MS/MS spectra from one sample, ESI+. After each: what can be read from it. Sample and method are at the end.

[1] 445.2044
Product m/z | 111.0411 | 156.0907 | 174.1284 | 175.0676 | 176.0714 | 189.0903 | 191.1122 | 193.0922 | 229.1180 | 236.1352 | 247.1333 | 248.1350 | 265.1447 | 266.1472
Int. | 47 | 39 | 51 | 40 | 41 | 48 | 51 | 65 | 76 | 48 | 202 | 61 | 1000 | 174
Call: Tentatively dihydrophaseic acid 4-O-glucoside, CC(C=CC1(O)C2(C)COC1(C)CC(OC1OC(CO)C(O)C(O)C1O)C2)=CC(=O)O or a related isomer (C21H32O10, [M+H]+). A better scan would help confirm this. (p = 0.54). Eluted at 2.7 min.
Structure candidates for C21H32O10 [M+H]+, most likely first: dihydrophaseic acid 4-O-glucoside, CC(C=CC1(O)C2(C)COC1(C)CC(OC1OC(CO)C(O)C(O)C1O)C2)=CC(=O)O, p=40% | something else, p=60%

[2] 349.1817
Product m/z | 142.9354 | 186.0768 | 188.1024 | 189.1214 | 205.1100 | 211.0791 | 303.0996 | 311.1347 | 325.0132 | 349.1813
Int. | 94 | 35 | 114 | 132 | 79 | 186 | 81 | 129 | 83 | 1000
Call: Best ion formula, uncertain: C18H23F2N4O+. A better scan would help confirm this. Eluted at 2.5 min.

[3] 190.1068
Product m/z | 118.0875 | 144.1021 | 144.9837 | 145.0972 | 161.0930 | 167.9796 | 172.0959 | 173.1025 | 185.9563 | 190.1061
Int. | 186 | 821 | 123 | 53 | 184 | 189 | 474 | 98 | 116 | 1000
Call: Losses from the precursor: H2O to 172.0959, CH2O2 to 144.1021. Composition C8H16NO4+; not identified further. Likely class: Carboxylic acids and derivatives. A better scan would help confirm this. (p = 0.98). Eluted at 2.3 min.

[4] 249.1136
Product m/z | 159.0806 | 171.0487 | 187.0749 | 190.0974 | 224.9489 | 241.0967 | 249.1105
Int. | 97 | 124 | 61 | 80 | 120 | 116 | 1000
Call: Composition C14H17O4+; not identified further. A better scan would help confirm this. Eluted at 3.1 min.

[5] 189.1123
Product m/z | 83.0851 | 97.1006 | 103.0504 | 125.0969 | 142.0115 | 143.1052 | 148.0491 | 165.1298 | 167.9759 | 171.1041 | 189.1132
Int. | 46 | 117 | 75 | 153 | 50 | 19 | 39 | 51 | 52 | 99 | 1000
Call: Losses from the precursor: CH2O2 + H2O to 125.0969. Ion C9H17O4+, likely [M+H]+ of C9H16O4; structure open. Eluted at 3.3 min.

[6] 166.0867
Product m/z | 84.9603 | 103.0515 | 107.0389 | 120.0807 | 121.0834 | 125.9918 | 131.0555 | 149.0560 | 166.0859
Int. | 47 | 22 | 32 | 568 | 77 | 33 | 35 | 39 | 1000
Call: Losses from the precursor: CH2O2 to 120.0807. Composition C9H12NO2+; not identified further. A better scan would help confirm this. (p = 0.97). Eluted at 0.8 min.
Structure candidates for C9H8O2 [M+NH4]+, most likely first: Cinnamic acid, O=C(O)C=Cc1ccccc1, p=30% | something else, p=70%

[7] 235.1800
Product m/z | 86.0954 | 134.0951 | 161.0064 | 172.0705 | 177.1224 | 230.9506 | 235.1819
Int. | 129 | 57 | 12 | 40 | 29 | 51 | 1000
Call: Ion C14H23N2O+, likely [M+H]+ of C14H22N2O; structure open. (p = 0.88). Eluted at 3.2 min.

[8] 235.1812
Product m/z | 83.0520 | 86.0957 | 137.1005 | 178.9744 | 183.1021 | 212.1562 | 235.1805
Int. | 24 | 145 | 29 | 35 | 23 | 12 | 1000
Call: Best ion formula, uncertain: C14H23N2O+. (p = 0.69). Eluted at 1.0 min.

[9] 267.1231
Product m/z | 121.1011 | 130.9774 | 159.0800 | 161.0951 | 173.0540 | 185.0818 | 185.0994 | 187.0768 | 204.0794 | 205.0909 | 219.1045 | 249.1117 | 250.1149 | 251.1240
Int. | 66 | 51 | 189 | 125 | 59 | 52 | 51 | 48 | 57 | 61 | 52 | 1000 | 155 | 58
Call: Losses from the precursor: H2O to 249.1117. Best ion formula, uncertain: C14H19O5+. A better scan would help confirm this. (p = 0.79). Eluted at 2.9 min.

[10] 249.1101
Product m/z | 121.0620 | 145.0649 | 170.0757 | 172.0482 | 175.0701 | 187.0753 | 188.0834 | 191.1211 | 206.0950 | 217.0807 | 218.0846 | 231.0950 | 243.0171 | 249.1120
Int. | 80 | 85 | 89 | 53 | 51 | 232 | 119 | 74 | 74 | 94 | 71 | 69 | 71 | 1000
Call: Composition C14H17O4+; not identified further. A better scan would help confirm this. Eluted at 2.9 min.

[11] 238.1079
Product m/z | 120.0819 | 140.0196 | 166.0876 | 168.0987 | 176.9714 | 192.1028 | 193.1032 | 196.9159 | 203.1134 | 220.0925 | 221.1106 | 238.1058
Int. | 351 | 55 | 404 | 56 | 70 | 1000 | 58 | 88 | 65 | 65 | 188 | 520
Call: Losses from the precursor: CH2O2 to 192.1028. Tentatively N-lactoyl-phenylalanine, CC(O)C(=O)NC(Cc1ccccc1)C(=O)O or a related isomer (C12H15NO4, [M+H]+). A better scan would help confirm this. (p = 0.59). Eluted at 2.9 min.
Structure candidates for C12H15NO4 [M+H]+, most likely first: N-lactoyl-phenylalanine, CC(O)C(=O)NC(Cc1ccccc1)C(=O)O, p=29% | 3-hydroxypropionyl phenylalanine, O=C(CCO)NC(Cc1ccccc1)C(=O)O, p=5% | something else, p=66%

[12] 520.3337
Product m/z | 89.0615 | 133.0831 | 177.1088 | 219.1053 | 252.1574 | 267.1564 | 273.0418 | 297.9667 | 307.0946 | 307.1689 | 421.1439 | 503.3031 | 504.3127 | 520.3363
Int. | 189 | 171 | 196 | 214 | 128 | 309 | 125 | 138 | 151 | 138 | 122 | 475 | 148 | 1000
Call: Composition C22H50NO12+; not identified further. A better scan would help confirm this. Eluted at 2.9 min.

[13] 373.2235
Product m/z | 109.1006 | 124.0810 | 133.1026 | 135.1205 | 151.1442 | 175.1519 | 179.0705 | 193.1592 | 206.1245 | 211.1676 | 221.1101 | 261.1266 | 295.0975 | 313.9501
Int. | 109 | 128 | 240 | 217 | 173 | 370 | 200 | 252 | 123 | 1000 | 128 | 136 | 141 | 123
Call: Losses from the precursor: C6H12O6 to 193.1592. Ion C19H33O7+, likely [M+H]+ of C19H32O7; structure open. Eluted at 3.3 min.

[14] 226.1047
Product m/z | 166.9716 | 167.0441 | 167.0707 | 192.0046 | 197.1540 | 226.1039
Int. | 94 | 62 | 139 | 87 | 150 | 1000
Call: Composition C9H17NNaO4+; not identified further. Another ion of the same compound would help confirm this. Eluted at 2.8 min.

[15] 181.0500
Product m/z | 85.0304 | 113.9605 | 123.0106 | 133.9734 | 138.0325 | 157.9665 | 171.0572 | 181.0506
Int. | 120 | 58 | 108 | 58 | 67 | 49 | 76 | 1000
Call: Best ion formula, uncertain: C9H9O4+. A better scan would help confirm this. Eluted at 3.0 min.

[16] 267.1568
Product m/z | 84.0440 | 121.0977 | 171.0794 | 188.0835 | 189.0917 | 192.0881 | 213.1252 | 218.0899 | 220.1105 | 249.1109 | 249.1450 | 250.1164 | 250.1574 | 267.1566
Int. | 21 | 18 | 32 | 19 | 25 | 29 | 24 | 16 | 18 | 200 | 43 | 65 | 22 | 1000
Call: Losses from the precursor: H2O to 249.1450, 3 H2O to 213.1252. Best ion formula, uncertain: C15H23O4+. A better scan would help confirm this. Eluted at 3.1 min.

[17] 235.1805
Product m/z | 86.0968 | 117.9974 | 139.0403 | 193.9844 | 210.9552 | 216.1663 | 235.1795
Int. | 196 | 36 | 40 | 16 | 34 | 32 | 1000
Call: Ion C14H23N2O+, likely [M+H]+ of C14H22N2O; structure open. (p = 0.85). Eluted at 2.0 min.

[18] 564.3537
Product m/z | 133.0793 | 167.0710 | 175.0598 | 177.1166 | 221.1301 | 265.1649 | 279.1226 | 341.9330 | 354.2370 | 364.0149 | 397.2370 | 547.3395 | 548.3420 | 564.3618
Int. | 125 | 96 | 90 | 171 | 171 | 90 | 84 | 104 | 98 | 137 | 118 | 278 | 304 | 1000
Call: Best ion formula, uncertain: C24H54NO13+. A better scan would help confirm this. Eluted at 3.0 min.

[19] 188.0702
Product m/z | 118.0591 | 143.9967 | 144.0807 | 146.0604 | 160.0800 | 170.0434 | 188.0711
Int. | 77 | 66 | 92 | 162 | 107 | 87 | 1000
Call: Losses from the precursor: C2H2O to 146.0604, CO2 to 144.0807. Composition C11H10NO2+; not identified further. Eluted at 1.8 min.

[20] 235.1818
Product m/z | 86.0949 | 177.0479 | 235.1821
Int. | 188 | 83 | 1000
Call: Best ion formula, uncertain: C14H23N2O+. A better scan would help confirm this. Eluted at 0.8 min.

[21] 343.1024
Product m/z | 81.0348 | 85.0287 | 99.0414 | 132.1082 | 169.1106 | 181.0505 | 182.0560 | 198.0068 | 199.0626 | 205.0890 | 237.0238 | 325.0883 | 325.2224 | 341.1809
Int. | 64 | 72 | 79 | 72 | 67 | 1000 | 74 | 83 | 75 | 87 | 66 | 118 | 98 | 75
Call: Losses from the precursor: C6H10O5 to 181.0505. Ion C15H19O9+, likely [M+H]+ of C15H18O9; structure open. (p = 0.82). Eluted at 3.0 min.

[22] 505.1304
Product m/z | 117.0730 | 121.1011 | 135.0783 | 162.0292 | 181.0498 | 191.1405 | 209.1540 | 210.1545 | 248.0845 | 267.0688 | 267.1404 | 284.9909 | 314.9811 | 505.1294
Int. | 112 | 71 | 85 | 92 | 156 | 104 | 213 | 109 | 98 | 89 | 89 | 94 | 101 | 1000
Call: Best ion formula, uncertain: C22H26NaO12+. (p = 0.79). Eluted at 3.0 min.
Structure candidates for C22H26O12 [M+Na]+, most likely first: 4-Hydroxy-2-methoxyphenol 1-O-(6-O-syringoyl)glucoside, COc1cc(O)ccc1OC1OC(COC(=O)c2cc(OC)c(O)c(OC)c2)C(O)C(O)C1O, p=26% | COc1cc(OC2OC(COC(=O)c3cc(OC)c(O)c(OC)c3)C(O)C(O)C2O)ccc1O, p=19% | COc1ccc(O)c(OC)c1C(=O)OCC1OC(OCc2cc(O)ccc2O)C(O)C(O)C1O, p=4% | something else, p=51%

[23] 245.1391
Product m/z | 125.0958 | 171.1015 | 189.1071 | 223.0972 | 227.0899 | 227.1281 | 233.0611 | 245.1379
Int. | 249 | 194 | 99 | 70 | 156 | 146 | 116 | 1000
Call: Losses from the precursor: H2O to 227.1281. Best ion formula, uncertain: C12H21O5+. (p = 0.52). Eluted at 3.1 min.
Structure candidates for C12H20O5 [M+H]+, most likely first: CC(O)C(O)OC(=O)C1(C)CCC2(C)OC2C1, p=11% | something else, p=89%

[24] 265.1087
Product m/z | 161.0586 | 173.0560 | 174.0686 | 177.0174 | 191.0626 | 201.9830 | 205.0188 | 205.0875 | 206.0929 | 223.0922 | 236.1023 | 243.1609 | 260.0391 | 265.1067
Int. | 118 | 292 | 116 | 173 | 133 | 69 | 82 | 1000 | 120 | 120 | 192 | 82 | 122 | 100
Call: Losses from the precursor: C2H4O2 to 205.0875. Composition C14H17O5+; not identified further. A better scan would help confirm this. Eluted at 3.2 min.

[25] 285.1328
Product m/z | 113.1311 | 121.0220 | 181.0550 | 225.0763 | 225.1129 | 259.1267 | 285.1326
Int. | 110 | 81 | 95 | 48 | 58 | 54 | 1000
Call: Losses from the precursor: C2H4O2 to 225.1129. Best ion formula, uncertain: C14H21O6+. Possibly formed in the source. Eluted at 3.1 min.

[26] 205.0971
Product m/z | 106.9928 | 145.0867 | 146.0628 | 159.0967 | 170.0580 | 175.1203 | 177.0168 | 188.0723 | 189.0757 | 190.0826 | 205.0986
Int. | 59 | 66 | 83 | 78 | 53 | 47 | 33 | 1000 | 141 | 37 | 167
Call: Composition C11H13N2O2+; not identified further. A better scan would help confirm this. Eluted at 1.7 min.

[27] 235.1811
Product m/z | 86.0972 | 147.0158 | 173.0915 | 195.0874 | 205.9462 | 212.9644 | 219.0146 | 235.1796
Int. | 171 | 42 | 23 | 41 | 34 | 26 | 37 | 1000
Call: Best ion formula, uncertain: C14H23N2O+. Eluted at 2.4 min.

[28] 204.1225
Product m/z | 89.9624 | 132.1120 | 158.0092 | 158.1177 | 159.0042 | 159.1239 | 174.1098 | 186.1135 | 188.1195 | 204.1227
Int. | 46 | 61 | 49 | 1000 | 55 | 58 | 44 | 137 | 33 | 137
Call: Losses from the precursor: CH2O2 to 158.1177. Composition C9H18NO4+; not identified further. Likely class: Carboxylic acids and derivatives. A better scan would help confirm this. (p = 0.98). Eluted at 2.7 min.

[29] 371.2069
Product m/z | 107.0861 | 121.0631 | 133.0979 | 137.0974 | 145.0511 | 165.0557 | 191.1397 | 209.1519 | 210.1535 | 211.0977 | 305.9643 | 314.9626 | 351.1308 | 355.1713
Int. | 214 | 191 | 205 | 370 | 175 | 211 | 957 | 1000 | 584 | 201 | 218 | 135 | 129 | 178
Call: Best ion formula, uncertain: C19H31O7+. Some main peaks are unassigned, so the spectrum may be mixed. Eluted at 3.2 min.

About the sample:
Source: Homo sapiens
MS platform: maXis
Study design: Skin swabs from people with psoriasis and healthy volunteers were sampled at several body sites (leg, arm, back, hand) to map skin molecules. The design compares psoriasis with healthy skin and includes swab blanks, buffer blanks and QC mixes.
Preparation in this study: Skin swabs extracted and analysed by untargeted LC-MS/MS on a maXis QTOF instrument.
Material: skin swab
Clinical group: healthy
Title: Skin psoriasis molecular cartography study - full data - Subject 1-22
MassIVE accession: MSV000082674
